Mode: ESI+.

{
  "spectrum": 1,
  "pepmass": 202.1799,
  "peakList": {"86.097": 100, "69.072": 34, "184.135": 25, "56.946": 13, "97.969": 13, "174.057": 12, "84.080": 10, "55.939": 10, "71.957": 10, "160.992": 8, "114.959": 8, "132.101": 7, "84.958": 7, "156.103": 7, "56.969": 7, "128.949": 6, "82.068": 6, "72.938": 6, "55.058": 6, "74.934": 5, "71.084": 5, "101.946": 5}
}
Likely formula C11H23NO2 ([M+H]+, ion C11H24NO2+). Likely class: Carboxylic acids and derivatives. Observed at 16.6 min.
Peak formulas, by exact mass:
  84.080 = C5H10N+
  86.097 = C5H12N+

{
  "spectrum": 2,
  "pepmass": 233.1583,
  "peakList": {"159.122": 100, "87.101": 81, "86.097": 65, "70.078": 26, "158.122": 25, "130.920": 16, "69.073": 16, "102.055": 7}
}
Best ion formula, uncertain: C11H22NO4+. The selected precursor is its M+1 isotope peak. Observed at 16.6 min.

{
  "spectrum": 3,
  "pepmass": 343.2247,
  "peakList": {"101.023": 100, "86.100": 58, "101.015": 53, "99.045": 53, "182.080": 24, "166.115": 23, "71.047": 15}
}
Likely formula C17H30N2O5 ([M+H]+, ion C17H31N2O5+). Likely class: Carboxylic acids and derivatives. This scan alone may not settle the call. Observed at 16.7 min.
Peak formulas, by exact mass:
  99.045 = C5H7O2+
  101.023 = C4H5O3+
  182.080 = C9H12NO3+

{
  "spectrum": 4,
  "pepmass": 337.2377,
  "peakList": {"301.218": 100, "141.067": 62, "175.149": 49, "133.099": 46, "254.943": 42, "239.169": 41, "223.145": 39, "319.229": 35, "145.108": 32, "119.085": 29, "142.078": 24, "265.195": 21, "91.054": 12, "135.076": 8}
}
Likely formula C20H32O4 ([M+H]+, ion C20H33O4+). Observed at 16.7 min.
Possible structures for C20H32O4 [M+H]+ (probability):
  Prostaglandin A1, CCCCCC(O)C=CC1C=CC(=O)C1CCCCCCC(=O)O (0.21)
  something else (0.79)
Peak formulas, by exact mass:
  91.054 = C7H7+
  119.085 = C9H11+
  142.078 = C11H10+•
  175.149 = C13H19+
  265.195 = C20H25+
  301.218 = C20H29O2+
  319.229 = C20H31O3+

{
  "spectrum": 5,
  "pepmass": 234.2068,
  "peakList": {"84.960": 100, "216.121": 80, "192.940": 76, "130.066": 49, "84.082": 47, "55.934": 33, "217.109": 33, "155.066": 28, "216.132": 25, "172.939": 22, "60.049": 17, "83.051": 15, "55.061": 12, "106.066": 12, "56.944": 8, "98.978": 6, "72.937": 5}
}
No confident match or formula. Observed at 16.7 min.

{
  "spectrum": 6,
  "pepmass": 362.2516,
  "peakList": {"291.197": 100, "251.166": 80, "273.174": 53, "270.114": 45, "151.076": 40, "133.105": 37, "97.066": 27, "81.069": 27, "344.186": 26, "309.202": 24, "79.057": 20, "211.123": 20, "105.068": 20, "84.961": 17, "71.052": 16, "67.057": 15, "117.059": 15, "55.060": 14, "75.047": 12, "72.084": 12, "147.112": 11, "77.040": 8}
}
Tentative formulas, best first: C18H36NO6+ (39% of fragment height). Low-mass fragments fit 147.112 C6H15N2O2+, 77.040 C6H5+. Observed at 16.7 min.

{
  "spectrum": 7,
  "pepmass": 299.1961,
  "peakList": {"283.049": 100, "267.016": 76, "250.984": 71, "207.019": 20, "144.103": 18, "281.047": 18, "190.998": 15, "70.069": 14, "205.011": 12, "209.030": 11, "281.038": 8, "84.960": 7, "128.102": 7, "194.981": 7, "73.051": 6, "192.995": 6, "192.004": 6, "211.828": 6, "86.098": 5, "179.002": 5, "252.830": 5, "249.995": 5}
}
Ion formula C15H27N2O4+; adduct and structure open. This scan alone may not settle the call. Much of the strong signal is not assigned to this ion. Observed at 16.8 min.

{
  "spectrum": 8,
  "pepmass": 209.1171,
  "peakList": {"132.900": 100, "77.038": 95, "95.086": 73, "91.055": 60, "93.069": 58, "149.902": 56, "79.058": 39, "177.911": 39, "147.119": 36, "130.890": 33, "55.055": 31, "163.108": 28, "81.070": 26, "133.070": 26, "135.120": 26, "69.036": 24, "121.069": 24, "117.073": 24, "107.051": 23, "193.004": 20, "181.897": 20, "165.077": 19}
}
Likely formula C12H16O3 ([M+H]+, ion C12H17O3+). Much of the strong signal is not assigned to this ion. Observed at 16.8 min.

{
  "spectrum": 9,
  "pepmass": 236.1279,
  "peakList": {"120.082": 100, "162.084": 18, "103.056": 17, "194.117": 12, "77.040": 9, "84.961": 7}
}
Likely formula C13H17NO3 ([M+H]+, ion C13H18NO3+). This scan alone may not settle the call. Observed at 16.9 min.
Peak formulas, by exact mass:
  120.082 = C8H10N+
  194.117 = C11H16NO2+

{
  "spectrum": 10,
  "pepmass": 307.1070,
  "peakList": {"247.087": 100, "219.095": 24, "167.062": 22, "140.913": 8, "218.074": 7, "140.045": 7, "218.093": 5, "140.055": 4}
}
Likely formula C18H14N2O3 ([M+H]+, ion C18H15N2O3+). Observed at 16.9 min.
Peak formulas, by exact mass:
  247.087 = C16H11N2O+

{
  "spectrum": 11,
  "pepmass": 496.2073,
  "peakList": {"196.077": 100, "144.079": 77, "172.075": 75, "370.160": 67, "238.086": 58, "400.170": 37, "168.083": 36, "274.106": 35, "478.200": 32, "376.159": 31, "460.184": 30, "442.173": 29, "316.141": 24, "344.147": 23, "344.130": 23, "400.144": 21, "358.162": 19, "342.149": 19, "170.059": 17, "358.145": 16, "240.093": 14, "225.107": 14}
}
Best ion formula, uncertain: C26H30N3O7+. Observed at 17.0 min.
Peak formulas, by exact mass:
  170.059 = C11H8NO+
  172.075 = C11H10NO+
  196.077 = C13H10NO+
  225.107 = C7H17N2O6+
  238.086 = C15H12NO2+
  316.141 = C14H22NO7+
  342.149 = C23H20NO2+
  344.130 = C22H18NO3+
  358.145 = C23H20NO3+
  358.162 = C15H24N3O7+
  370.160 = C16H24N3O7+
  400.144 = C24H20N2O4+•
  442.173 = C23H26N2O7+•
  460.184 = C26H26N3O5+
  478.200 = C26H28N3O6+

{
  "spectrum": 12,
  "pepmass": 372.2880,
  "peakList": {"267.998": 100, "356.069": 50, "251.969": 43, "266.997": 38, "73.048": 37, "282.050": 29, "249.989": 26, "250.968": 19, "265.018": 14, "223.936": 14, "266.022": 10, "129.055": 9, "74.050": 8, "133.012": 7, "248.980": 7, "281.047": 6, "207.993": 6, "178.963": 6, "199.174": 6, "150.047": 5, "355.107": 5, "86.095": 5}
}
Best ion formula, uncertain: C19H38N3O4+. Much of the strong signal is not assigned to this ion. Observed at 17.0 min.

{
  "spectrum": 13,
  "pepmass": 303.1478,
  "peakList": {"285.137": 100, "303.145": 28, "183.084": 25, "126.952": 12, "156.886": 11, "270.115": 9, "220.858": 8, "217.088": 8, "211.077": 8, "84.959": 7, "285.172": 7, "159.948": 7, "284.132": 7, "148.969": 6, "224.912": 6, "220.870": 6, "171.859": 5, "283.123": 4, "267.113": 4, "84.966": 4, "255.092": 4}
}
Best ion formula, uncertain: C20H19N2O+. Observed at 17.0 min.

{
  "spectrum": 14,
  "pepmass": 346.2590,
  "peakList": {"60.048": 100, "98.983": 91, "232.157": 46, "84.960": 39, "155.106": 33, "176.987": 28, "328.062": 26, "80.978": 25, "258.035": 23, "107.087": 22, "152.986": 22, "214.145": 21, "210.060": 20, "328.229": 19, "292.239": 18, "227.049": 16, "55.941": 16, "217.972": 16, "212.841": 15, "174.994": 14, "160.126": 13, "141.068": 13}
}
Low-mass fragments fit 107.087 C8H11+. Observed at 17.1 min.

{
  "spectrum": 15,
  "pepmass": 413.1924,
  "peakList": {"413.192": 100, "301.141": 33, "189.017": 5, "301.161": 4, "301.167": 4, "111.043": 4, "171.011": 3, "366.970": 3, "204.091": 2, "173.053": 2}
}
Best ion formula, uncertain: C22H30NaO6+. Observed at 17.1 min.
Peak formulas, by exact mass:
  111.043 = C6H7O2+
  189.017 = C8H6NaO4+
  301.141 = C16H22NaO4+
  301.167 = C15H25O6+
  413.192 = C22H30NaO6+ precursor

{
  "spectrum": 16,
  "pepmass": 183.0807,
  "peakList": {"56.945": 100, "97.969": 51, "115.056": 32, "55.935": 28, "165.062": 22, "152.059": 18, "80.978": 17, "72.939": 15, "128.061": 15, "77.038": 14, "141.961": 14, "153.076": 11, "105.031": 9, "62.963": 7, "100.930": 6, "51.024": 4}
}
Ion formula C13H11O+; adduct and structure open. May be an in-source fragment. Much of the strong signal is not assigned to this ion. Observed at 17.1 min.

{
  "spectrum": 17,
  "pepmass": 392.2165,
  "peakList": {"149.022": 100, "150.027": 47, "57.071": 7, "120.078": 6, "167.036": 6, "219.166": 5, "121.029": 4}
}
Likely formula C23H31NO3 ([M+Na]+, ion C23H31NNaO3+). Observed at 17.2 min.
Possible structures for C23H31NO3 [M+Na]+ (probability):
  O=C(C=CC=CCCCCCCc1ccc2c(c1)OCO2)N1CCCCC1 (0.24)
  something else (0.76)
Peak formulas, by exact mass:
  57.071 = C4H9+
  120.078 = C6H11NNa+
  121.029 = C7H5O2+
  149.022 = C6H6NaO3+

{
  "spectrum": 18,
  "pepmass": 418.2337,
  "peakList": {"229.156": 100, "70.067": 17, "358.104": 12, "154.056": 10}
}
Best ion formula, uncertain: C22H32N3O5+. Observed at 17.2 min.
Peak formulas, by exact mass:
  229.156 = C11H21N2O3+

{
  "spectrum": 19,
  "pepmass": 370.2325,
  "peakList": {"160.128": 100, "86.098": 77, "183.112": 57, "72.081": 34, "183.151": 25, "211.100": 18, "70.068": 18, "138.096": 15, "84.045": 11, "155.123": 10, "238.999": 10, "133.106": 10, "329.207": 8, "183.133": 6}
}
Low-mass fragments fit 86.098 C5H12N+, 84.045 C4H6NO+, 72.081 C4H10N+. Often a marker: 86.098 (leucine or isoleucine immonium); isomers are possible. Observed at 17.2 min.

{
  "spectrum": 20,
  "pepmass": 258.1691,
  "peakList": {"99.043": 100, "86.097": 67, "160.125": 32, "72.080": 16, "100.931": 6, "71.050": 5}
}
Likely formula C13H23NO4 ([M+H]+, ion C13H24NO4+). Likely class: Carboxylic acids and derivatives. Observed at 17.3 min.
Possible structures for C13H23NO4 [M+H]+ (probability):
  CCOC(=O)C(NC(=O)CCC(C)=O)C(C)CC (in silico) (0.14)
  something else (0.86)
Peak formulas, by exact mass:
  71.050 = C4H7O+
  72.080 = C4H10N+
  86.097 = C5H12N+
  160.125 = C12H16+•

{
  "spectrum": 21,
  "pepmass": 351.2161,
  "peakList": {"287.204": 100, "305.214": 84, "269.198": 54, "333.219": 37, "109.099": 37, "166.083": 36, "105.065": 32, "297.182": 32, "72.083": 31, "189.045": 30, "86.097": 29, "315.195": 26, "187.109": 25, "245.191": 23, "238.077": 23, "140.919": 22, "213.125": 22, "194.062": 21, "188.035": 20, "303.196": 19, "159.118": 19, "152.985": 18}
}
Precursor loses 2 H2O to 315.195. Low-mass fragments fit 159.118 C12H15+, 105.065 C3H9N2O2+, 86.097 C5H12N+. Often a marker: 86.097 (leucine or isoleucine immonium); isomers are possible. Observed at 17.4 min.

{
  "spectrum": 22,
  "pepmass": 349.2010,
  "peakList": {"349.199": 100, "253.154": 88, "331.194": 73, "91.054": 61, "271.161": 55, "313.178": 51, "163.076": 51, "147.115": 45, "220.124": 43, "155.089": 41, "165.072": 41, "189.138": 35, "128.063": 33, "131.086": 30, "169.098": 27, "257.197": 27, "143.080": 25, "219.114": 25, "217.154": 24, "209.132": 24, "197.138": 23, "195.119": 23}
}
Likely formula C20H28O5 ([M+H]+, ion C20H29O5+). Much of the strong signal is not assigned to this ion. Observed at 17.4 min.

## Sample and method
Source given for the study: vinegar
Acquired on: Agilent 5977B,  TripleTOF5600
Material: commercial vinegar
Title: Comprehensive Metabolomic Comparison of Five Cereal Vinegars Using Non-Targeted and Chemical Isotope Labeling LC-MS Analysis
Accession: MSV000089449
